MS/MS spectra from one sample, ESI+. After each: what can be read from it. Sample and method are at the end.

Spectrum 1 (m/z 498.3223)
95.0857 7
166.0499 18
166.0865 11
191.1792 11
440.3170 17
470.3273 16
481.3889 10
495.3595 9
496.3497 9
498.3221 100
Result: Losses from the precursor: CO to 470.3273. Small ions: 166.0865 C9H12NO2+, 95.0857 C7H11+. Tentative formulas, best first: C30H44NO5+, score 0.25. Eluted at 9.0 min.

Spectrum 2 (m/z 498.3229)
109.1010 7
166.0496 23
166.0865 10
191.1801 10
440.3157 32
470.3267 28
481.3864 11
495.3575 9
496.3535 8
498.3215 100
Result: Losses from the precursor: CO to 470.3267. Small ions: 166.0865 C9H12NO2+, 109.1010 C8H13+. Eluted at 9.0 min.

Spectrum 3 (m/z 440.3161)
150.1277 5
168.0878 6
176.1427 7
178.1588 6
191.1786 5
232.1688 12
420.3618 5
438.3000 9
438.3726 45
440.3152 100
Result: Small ions: 150.1277 C10H16N+. Eluted at 9.0 min.

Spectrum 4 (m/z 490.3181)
95.0855 7 [C7H11+]
109.0767 8
109.1002 8 [C8H13+]
191.1787 16
394.2743 23 [C26H36NO2+ loss of C2H8O4]
395.2770 8
440.2793 100 [C27H38NO4+ loss of CH6O2]
441.2827 28
458.3262 45
459.3299 11
Result: C28H44NO6+; most likely C28H43NO6 as [M+H]+. No structure assigned. A better scan would help confirm this. Estimated probability 0.71. Eluted at 9.0 min.

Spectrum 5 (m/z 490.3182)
104.1076 12 [C5H14NO+]
191.1794 19
394.2744 24 [C26H36NO2+ loss of C2H8O4]
440.2794 100 [C27H38NO4+ loss of CH6O2]
441.2838 25
458.3267 55
459.3301 14
472.3066 18 [C28H42NO5+ loss of H2O]
487.3071 12
488.2987 12
Result: Ion formula probably C28H44NO6+. A better scan would help confirm this. Estimated probability 0.71. Eluted at 9.0 min.

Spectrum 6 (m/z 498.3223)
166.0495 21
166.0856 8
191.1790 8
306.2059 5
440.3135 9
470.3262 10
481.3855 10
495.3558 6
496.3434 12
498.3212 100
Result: Losses from the precursor: CO to 470.3262. Eluted at 9.0 min.

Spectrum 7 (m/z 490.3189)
95.0856 7 [C7H11+]
191.1790 14
365.2472 7 [C25H33O2+]
394.2740 24 [C26H36NO2+ loss of C2H8O4]
440.2791 100 [C27H38NO4+ loss of CH6O2]
441.2835 28
458.3259 33
459.3297 9
472.3056 10 [C28H42NO5+ loss of H2O]
490.3156 9 [C28H44NO6+ precursor]
Result: Ion formula probably C28H44NO6+. A better scan would help confirm this. Estimated probability 0.73. Eluted at 9.0 min.

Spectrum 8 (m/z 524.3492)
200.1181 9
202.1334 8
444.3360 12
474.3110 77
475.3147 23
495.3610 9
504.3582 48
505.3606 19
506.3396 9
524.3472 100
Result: Losses from the precursor: H2O to 506.3396. Eluted at 9.0 min.

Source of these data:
Organism or sample type: Hyrtios (sponge)
Run details: method: C18 reversed phase, positive ESI, Bruker ImpactII Qq-TOF; extract: dichloromethane-methanol (1:1); material: frozen sponge tissue; setting: Solomon Islands
Data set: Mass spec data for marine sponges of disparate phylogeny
